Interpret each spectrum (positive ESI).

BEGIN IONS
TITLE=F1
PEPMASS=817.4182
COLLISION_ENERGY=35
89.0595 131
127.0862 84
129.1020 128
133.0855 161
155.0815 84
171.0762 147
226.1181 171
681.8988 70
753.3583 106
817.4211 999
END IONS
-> Fragments with one fitting formula: 171.0762 C7H11N2O3+, 155.0815 C7H11N2O2+, 129.1020 C6H13N2O+, 127.0862 C6H11N2O+, 89.0595 C4H9O2+. RT 1.6 min.

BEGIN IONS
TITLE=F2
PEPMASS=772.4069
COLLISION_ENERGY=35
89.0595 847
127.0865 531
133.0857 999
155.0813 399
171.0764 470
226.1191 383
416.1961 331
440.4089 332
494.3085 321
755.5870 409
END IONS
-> Fragments with one fitting formula: 171.0764 C7H11N2O3+, 155.0813 C7H11N2O2+, 127.0865 C6H11N2O+, 89.0595 C4H9O2+. RT 1.6 min.

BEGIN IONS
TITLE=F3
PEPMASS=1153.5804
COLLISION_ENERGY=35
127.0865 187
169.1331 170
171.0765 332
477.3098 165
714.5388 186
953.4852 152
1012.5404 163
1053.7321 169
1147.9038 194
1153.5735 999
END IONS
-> Fragments with one fitting formula: 171.0765 C7H11N2O3+, 169.1331 C9H17N2O+, 127.0865 C6H11N2O+. RT 1.5 min.

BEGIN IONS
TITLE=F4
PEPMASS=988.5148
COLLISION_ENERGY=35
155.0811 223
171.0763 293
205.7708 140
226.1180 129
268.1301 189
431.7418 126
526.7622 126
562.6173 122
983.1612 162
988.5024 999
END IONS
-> Fragments with one fitting formula: 171.0763 C7H11N2O3+, 155.0811 C7H11N2O2+. RT 1.5 min.

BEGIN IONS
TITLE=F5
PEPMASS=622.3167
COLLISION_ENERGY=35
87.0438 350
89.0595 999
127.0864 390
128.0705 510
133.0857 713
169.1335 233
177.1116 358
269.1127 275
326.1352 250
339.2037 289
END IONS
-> Fragments with one fitting formula: 169.1335 C9H17N2O+, 128.0705 C6H10NO2+, 127.0864 C6H11N2O+, 89.0595 C4H9O2+, 87.0438 C4H7O2+. The spectrum may be mixed. RT 1.7 min.

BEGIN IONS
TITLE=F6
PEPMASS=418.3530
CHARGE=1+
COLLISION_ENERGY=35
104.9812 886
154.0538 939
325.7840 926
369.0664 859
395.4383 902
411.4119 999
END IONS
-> Tentative composition C23H48NO5+. Another ion of the same compound would help confirm this. Much of the strong signal is not assigned to this ion. RT 2.3 min.

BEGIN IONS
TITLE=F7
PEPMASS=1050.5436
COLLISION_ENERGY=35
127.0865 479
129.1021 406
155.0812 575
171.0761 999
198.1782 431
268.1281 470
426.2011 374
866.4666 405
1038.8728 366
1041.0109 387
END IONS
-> Fragments with one fitting formula: 171.0761 C7H11N2O3+, 155.0812 C7H11N2O2+, 129.1021 C6H13N2O+, 127.0865 C6H11N2O+. RT 1.5 min.

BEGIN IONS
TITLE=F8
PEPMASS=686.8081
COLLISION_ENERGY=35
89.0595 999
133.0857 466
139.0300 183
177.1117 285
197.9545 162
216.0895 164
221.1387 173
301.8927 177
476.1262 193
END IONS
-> Fragments with one fitting formula: 89.0595 C4H9O2+. RT 1.0 min.

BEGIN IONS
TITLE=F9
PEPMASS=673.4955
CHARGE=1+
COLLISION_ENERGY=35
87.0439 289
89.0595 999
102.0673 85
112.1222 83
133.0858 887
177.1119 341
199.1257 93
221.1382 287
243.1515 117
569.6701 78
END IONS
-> Fragments with one fitting formula: 89.0595 C4H9O2+, 87.0439 C4H7O2+. RT 1.4 min.

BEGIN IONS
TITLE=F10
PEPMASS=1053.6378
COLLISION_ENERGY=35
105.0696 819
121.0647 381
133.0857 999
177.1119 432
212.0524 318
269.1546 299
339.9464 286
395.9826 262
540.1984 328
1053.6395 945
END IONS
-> Fragments with one fitting formula: 121.0647 C8H9O+, 105.0696 C8H9+. RT 1.7 min.

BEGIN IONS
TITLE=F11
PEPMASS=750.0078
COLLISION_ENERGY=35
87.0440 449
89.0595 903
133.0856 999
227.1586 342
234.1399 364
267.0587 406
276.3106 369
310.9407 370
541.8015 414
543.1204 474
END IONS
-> Fragments with one fitting formula: 89.0595 C4H9O2+, 87.0440 C4H7O2+. The spectrum may be mixed. RT 1.1 min.

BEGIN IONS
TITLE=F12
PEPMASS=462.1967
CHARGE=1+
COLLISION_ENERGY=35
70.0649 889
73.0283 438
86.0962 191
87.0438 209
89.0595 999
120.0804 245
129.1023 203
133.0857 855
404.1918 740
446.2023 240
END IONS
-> Fragments with one fitting formula: 129.1023 C6H13N2O+, 120.0804 C8H10N+, 89.0595 C4H9O2+, 87.0438 C4H7O2+, 86.0962 C5H12N+, 73.0283 C3H5O2+, 70.0649 C4H8N+. RT 1.7 min.

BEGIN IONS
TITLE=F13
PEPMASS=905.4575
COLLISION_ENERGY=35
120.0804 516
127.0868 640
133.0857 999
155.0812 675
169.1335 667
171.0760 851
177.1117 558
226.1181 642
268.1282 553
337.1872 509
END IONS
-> Fragments with one fitting formula: 171.0760 C7H11N2O3+, 169.1335 C9H17N2O+, 155.0812 C7H11N2O2+, 127.0868 C6H11N2O+, 120.0804 C8H10N+. RT 1.6 min.

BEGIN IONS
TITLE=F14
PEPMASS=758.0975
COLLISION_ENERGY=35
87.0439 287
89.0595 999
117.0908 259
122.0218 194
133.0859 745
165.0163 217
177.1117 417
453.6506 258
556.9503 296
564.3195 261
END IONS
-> Fragments with one fitting formula: 117.0908 C6H13O2+, 89.0595 C4H9O2+, 87.0439 C4H7O2+. RT 1.4 min.

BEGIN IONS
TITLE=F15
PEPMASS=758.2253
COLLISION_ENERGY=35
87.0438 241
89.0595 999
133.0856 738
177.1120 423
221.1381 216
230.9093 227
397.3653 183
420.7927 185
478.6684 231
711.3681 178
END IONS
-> Fragments with one fitting formula: 89.0595 C4H9O2+, 87.0438 C4H7O2+. RT 1.3 min.

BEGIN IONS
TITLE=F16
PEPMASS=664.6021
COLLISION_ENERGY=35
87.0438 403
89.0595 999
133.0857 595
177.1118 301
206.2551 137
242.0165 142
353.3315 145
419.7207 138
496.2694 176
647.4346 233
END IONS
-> Fragments with one fitting formula: 89.0595 C4H9O2+, 87.0438 C4H7O2+. RT 1.4 min.

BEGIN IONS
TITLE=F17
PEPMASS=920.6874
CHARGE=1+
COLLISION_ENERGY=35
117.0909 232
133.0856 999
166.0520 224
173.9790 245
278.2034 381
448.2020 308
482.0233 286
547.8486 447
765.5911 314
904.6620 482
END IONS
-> Fragments with one fitting formula: 117.0909 C6H13O2+. RT 1.0 min.

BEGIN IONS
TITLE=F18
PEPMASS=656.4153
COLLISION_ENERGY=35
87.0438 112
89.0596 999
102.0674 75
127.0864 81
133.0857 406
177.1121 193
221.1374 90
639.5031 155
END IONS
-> Fragments with one fitting formula: 89.0596 C4H9O2+, 87.0438 C4H7O2+. Ranked ion formulas (unconfirmed): C38H58NO8+ (82% of fragment height). If right, neutral C38H57NO8, [M+H]+. RT 1.5 min.

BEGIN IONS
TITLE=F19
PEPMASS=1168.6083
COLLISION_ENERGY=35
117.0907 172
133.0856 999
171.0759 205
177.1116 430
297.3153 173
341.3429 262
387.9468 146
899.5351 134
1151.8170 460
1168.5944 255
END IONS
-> Fragments with one fitting formula: 171.0759 C7H11N2O3+, 117.0907 C6H13O2+. RT 1.4 min.

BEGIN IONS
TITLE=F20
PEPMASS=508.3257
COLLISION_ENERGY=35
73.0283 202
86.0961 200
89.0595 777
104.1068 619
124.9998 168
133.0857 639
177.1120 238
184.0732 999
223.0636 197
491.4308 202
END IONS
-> Fragments with one fitting formula: 104.1068 C5H14NO+, 89.0595 C4H9O2+, 86.0961 C5H12N+, 73.0283 C3H5O2+. Ranked ion formulas (unconfirmed): C28H46NO7+ (72% of fragment height). The spectrum may be mixed. RT 2.3 min.

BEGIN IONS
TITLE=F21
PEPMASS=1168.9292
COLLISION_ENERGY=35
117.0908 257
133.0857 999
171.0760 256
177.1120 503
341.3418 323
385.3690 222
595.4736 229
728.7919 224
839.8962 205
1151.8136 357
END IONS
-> Fragments with one fitting formula: 171.0760 C7H11N2O3+, 117.0908 C6H13O2+. RT 1.5 min.

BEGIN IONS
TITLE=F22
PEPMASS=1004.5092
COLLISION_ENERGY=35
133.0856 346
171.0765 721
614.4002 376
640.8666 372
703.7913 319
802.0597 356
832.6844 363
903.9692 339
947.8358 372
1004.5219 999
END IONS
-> Unknown. RT 1.5 min.

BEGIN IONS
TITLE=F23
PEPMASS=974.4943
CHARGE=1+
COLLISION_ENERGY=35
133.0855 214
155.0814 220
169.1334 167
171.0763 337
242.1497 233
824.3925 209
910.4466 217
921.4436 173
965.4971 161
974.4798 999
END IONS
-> Fragments with one fitting formula: 171.0763 C7H11N2O3+, 169.1334 C9H17N2O+, 155.0814 C7H11N2O2+. RT 1.6 min.

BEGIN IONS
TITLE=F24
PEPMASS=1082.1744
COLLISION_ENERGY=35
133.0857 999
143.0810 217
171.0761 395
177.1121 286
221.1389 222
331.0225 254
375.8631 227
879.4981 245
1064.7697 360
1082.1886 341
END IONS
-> Fragments with one fitting formula: 171.0761 C7H11N2O3+, 143.0810 C6H11N2O2+. RT 1.5 min.

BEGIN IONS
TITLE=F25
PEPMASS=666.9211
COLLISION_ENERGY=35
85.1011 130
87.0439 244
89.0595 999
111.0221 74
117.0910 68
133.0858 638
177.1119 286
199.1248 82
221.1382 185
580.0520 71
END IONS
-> Fragments with one fitting formula: 117.0910 C6H13O2+, 89.0595 C4H9O2+, 87.0439 C4H7O2+, 85.1011 C6H13+. The spectrum may be mixed. RT 1.4 min.

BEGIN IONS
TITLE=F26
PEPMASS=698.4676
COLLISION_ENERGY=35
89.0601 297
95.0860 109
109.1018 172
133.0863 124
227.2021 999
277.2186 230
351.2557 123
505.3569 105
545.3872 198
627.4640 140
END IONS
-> Composition C34H68NO13+; not identified further. This scan alone may not settle the call. The spectrum may be mixed. RT 2.1 min.

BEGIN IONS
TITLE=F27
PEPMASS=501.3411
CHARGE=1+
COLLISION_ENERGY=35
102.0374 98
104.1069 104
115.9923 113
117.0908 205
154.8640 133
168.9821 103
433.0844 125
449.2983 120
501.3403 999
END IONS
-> Tentative composition C27H49O8+. Another ion of the same compound would help confirm this. RT 2.5 min.

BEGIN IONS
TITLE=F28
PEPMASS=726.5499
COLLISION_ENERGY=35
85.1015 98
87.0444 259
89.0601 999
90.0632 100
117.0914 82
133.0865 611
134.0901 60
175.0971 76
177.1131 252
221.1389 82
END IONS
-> Fragments with one fitting formula: 117.0914 C6H13O2+, 89.0601 C4H9O2+, 87.0444 C4H7O2+, 85.1015 C6H13+. RT 2.6 min.

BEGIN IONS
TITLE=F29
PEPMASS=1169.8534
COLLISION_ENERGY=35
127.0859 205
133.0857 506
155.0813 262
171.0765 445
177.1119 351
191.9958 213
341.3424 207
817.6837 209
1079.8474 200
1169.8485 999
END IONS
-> Fragments with one fitting formula: 171.0765 C7H11N2O3+, 155.0813 C7H11N2O2+. RT 1.5 min.

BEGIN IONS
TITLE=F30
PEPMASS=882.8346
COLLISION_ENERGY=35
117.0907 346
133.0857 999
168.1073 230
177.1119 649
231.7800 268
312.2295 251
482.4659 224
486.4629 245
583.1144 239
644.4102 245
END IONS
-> Fragments with one fitting formula: 117.0907 C6H13O2+. RT 1.3 min.

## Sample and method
Sample origin: Homo sapiens
Acquired on: Obitrap ID-X Tribrid
Method: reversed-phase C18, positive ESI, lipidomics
Material: tibial bone
Time: 872 days post-mortem
Decomposition stage: Skeletonised
Clinical group: deceased body donor
Title: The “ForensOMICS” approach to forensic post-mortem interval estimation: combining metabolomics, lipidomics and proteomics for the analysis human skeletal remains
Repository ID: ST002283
